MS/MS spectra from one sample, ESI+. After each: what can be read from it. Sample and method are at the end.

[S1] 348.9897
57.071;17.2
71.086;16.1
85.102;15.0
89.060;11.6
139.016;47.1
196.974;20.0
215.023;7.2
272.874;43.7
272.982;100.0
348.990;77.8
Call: Composition C9H18Cl3NaO4P+; not identified further. Retention time: 15.9 min.

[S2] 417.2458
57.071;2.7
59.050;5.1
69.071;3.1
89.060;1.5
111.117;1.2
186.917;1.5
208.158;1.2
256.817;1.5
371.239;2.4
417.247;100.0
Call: Small ions: 111.117 C8H15+, 89.060 C4H9O2+, 69.071 C5H9+, 59.050 C3H7O+. Retention time: 16.0 min.

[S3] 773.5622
57.034;5.6 "C3H5O+"
59.050;100.0 "C3H7O+"
101.060;10.1 "C5H9O2+"
115.076;4.6 "C6H11O2+"
117.091;25.0 "C6H13O2+"
Call: Likely CC(O)COC(C)COC(C)COC(C)COC(C)COC(C)COC(C)COC(C)COC(C)COC(C)COC(C)COC(C)COC(C)CO (C39H80O14, [M+H]+). Retention time: 16.1 min.
Structure candidates for C39H80O14 [M+H]+, most likely first: CC(O)COC(C)COC(C)COC(C)COC(C)COC(C)COC(C)COC(C)COC(C)COC(C)COC(C)COC(C)COC(C)CO, p=77%; not listed, p=23%

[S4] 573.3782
109.101;32.8 "C8H13+"
175.112;33.1 "C12H15O+"
215.143;62.1 "C15H19O+"
229.159;100.0 "C16H21O+"
233.153;28.6 "C15H21O2+"
241.159;69.4 "C17H21O+"
247.169;57.6 "C16H23O2+"
259.170;30.1 "C17H23O2+"
393.315;31.8 "C28H41O+"
573.378;59.6 "C34H53O7+ precursor"
Call: Ion C34H53O7+, likely [M+H]+ of C34H52O7; structure open. Retention time: 16.0 min.

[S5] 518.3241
67.011;3.8
86.097;4.4 "C5H12N+"
91.058;3.6
167.056;4.4
184.073;100.0 "C5H15NO4P+"
264.927;8.4
299.061;15.7
344.976;5.2
Call: Likely the lipid LPC 18:3 (C26H48NO7P, [M+H]+). Retention time: 16.2 min.

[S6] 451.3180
62.061;15.5
81.070;10.2 "C6H9+"
89.060;8.2
95.086;8.7 "C7H11+"
99.044;6.9 "C5H7O2+"
218.941;3.8
309.242;36.4 "C19H33O3+"
310.245;30.7
311.257;22.7 "C17H36NaO3+"
451.318;100.0 "C28H44NaO3+ precursor"
Call: Ion C28H44NaO3+, likely [M+Na]+ of C28H44O3; structure open. This ion alone may not settle the call. Retention time: 15.8 min.

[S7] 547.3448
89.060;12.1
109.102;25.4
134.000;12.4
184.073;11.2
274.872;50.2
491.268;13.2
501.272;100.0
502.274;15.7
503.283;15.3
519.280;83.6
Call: Ion formula probably C26H52NaO10+. This ion alone may not settle the call. Retention time: 16.3 min.

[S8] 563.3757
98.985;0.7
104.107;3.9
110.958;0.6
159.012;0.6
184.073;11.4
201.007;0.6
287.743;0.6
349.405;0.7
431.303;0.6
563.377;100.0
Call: Small ions: 104.107 C5H14NO+. Retention time: 15.8 min.

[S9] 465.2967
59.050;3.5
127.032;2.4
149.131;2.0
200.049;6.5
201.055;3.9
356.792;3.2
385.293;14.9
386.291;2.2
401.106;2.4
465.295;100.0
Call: Small ions: 59.050 C3H7O+. Retention time: 16.2 min.

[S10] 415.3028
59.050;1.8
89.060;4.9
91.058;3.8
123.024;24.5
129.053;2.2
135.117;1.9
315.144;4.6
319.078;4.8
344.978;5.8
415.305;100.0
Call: Small ions: 135.117 C10H15+, 89.060 C4H9O2+. Retention time: 15.8 min.

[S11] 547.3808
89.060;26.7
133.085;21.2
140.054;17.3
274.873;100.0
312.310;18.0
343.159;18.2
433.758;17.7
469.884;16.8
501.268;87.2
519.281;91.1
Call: Small ions: 89.060 C4H9O2+. Retention time: 16.2 min.

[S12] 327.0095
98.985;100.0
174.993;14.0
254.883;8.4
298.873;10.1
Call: Ion formula probably C9H19Cl3O4P+. Retention time: 15.8 min.

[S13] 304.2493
69.071;24.9 "C5H9+"
111.117;100.0 "C8H15+"
199.169;5.4 "C12H23O2+"
233.880;7.9
240.232;5.0
241.236;10.1
242.239;36.2
259.859;28.2
277.870;6.7
290.841;12.1
Call: Tentatively 2,2,4-Trimethyl-1,3-pentadienol diisobutyrate, CC(C)C(=O)OCC(C)(C)C(OC(=O)C(C)C)C(C)C (C16H30O4, [M+NH4]+). Retention time: 15.8 min.
Structure candidates for C16H30O4 [M+NH4]+, most likely first: 2,2,4-Trimethyl-1,3-pentadienol diisobutyrate, CC(C)C(=O)OCC(C)(C)C(OC(=O)C(C)C)C(C)C, p=69%; (3-butanoyloxy-2,2,4-trimethylpentyl) butanoate, CCCC(=O)OCC(C)(C)C(OC(=O)CCC)C(C)C, p=5%; not listed, p=26%

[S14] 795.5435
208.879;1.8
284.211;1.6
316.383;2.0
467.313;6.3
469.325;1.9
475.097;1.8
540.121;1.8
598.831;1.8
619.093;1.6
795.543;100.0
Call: Ion formula probably C39H80NaO14+. This ion alone may not settle the call. Retention time: 15.6 min.

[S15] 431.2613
59.050;2.0 "C3H7O+"
69.071;1.9 "C5H9+"
81.070;2.6 "C6H9+"
91.058;2.6
95.086;3.9 "C7H11+"
98.985;14.3
109.101;4.3 "C8H13+"
208.954;2.3
413.341;3.8
431.263;100.0 "C20H40NaO8+ precursor"
Call: Ion formula probably C20H40NaO8+. This ion alone may not settle the call. Retention time: 16.2 min.

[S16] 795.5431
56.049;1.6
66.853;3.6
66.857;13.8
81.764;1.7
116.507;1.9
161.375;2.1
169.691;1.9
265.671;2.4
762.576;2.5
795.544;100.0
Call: Ion formula probably C39H80NaO14+. This ion alone may not settle the call. Retention time: 16.2 min.

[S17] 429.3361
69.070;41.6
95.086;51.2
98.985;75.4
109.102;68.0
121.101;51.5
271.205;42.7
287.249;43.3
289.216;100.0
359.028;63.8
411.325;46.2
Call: Small ions: 121.101 C9H13+, 109.102 C8H13+, 95.086 C7H11+, 69.070 C5H9+. Retention time: 15.8 min.

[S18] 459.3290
57.071;5.2 "C4H9+"
71.086;3.7 "C5H11+"
89.060;4.7 "C4H9O2+"
95.086;1.8 "C7H11+"
129.052;1.7 "C4H10NaO3+"
285.243;7.3 "C17H33O3+"
359.166;6.1
364.782;2.0
417.202;4.8
459.330;100.0 "C23H48NaO7+ precursor"
Call: Ion C23H48NaO7+, likely [M+Na]+ of C23H48O7; structure open. Retention time: 15.9 min.

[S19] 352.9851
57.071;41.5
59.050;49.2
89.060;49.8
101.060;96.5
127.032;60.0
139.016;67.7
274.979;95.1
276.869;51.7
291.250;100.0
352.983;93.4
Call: Small ions: 101.060 C5H9O2+, 89.060 C4H9O2+, 59.050 C3H7O+, 57.071 C4H9+. Retention time: 15.8 min.

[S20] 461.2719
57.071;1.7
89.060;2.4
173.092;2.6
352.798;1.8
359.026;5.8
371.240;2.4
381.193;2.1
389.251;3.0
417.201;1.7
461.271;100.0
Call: Likely siloxane background ion. A better scan would help confirm this. Retention time: 16.1 min.

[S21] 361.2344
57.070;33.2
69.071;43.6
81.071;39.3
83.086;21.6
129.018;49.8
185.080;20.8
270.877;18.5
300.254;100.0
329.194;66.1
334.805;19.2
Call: Small ions: 83.086 C6H11+, 81.071 C6H9+, 69.071 C5H9+, 57.070 C4H9+. Retention time: 16.0 min.

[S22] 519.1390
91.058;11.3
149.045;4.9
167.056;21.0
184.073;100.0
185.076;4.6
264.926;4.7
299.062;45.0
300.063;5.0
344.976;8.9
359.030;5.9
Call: Likely metal adduct ion. Retention time: 16.3 min.

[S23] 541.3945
57.034;10.0 "C3H5O+"
59.050;100.0 "C3H7O+"
95.086;14.7 "C7H11+"
101.060;26.8 "C5H9O2+"
109.102;12.4 "C8H13+"
117.091;25.3 "C6H13O2+"
235.170;22.6 "C15H23O2+"
413.340;23.4
477.256;11.3
495.264;12.9
Call: Tentatively PPG (9), CC(O)COC(C)COC(C)COC(C)COC(C)COC(C)COC(C)COC(C)COC(C)CO (C27H56O10, [M+H]+). Likely class: Organooxygen compounds. Retention time: 16.0 min.
Structure candidates for C27H56O10 [M+H]+, most likely first: PPG (9), CC(O)COC(C)COC(C)COC(C)COC(C)COC(C)COC(C)COC(C)COC(C)CO, p=65%; not listed, p=35%

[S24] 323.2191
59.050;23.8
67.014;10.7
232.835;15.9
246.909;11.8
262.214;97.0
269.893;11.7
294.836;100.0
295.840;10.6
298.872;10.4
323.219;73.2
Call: Ion formula probably C17H32NaO4+. This spectrum alone may not be enough to confirm it. Retention time: 15.9 min.

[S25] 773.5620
57.034;5.2 "C3H5O+"
59.050;100.0 "C3H7O+"
115.076;4.4 "C6H11O2+"
117.091;24.0 "C6H13O2+"
285.240;3.2
Call: Likely CC(O)COC(C)COC(C)COC(C)COC(C)COC(C)COC(C)COC(C)COC(C)COC(C)COC(C)COC(C)COC(C)CO (C39H80O14, [M+H]+). Retention time: 15.8 min.
Structure candidates for C39H80O14 [M+H]+, most likely first: CC(O)COC(C)COC(C)COC(C)COC(C)COC(C)COC(C)COC(C)COC(C)COC(C)COC(C)COC(C)COC(C)CO, p=77%; not listed, p=23%

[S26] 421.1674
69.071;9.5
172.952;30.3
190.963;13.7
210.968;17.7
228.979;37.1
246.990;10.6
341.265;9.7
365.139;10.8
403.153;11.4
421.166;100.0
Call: Small ions: 69.071 C5H9+. Retention time: 15.9 min.

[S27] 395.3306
59.050;8.8 "C3H7O+"
69.071;22.2 "C5H9+"
95.086;9.2 "C7H11+"
109.101;9.1 "C8H13+"
111.117;19.6 "C8H15+"
255.211;10.2 "C19H27+"
311.237;8.6 "C22H31O+ (C6H12 lost)"
339.269;9.9 "C24H35O+ (C4H8 lost)"
377.320;18.9
395.331;100.0 "C28H43O+ precursor"
Call: Ion formula probably C28H43O+. Retention time: 16.1 min.

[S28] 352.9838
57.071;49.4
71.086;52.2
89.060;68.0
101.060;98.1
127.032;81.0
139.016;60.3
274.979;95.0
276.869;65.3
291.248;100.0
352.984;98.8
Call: Small ions: 101.060 C5H9O2+, 89.060 C4H9O2+, 71.086 C5H11+, 57.071 C4H9+. Retention time: 15.5 min.

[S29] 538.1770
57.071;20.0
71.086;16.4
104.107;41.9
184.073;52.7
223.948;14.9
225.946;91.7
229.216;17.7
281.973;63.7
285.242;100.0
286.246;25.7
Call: Small ions: 104.107 C5H14NO+, 71.086 C5H11+, 57.071 C4H9+. Retention time: 16.4 min.

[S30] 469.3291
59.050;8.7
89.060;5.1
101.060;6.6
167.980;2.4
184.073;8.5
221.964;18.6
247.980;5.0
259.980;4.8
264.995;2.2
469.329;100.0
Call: Small ions: 101.060 C5H9O2+, 89.060 C4H9O2+. Retention time: 15.5 min.

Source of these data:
Organism: Bathymodiolus azoricus
Acquired on: Q Exactive
Preparation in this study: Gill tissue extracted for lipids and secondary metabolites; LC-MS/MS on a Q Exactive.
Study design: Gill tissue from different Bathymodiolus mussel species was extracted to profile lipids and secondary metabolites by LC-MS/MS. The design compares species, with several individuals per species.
Sample: material: gill tissue
Data set: Bathymodiolus comp
